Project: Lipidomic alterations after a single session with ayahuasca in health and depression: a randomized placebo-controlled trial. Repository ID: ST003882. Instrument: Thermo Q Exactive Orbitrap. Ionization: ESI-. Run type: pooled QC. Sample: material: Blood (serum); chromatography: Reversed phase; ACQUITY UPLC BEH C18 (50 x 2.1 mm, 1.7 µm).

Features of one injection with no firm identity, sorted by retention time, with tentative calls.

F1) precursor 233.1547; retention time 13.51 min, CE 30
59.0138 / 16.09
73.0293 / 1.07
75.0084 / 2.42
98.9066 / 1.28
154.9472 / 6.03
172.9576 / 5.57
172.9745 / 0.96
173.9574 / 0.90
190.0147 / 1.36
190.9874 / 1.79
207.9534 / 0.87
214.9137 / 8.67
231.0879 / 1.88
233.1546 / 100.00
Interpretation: C15H21O2-; most likely C15H22O2 as [M-H]-. No structure assigned.

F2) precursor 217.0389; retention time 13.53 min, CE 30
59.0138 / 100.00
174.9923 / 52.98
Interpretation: Tentative formulas, best first: C5H13O7S-, score 0.23. Losses from the precursor: C3H6 to 174.9923. Small ions: 59.0138 C2H3O2-. The spectrum may be mixed.

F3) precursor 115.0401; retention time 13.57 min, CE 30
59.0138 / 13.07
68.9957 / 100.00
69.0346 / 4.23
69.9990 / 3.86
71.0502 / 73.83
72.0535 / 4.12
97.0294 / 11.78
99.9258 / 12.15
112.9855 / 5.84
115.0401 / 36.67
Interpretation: C5H7O3-; most likely C5H8O3 as [M-H]-. No structure assigned.
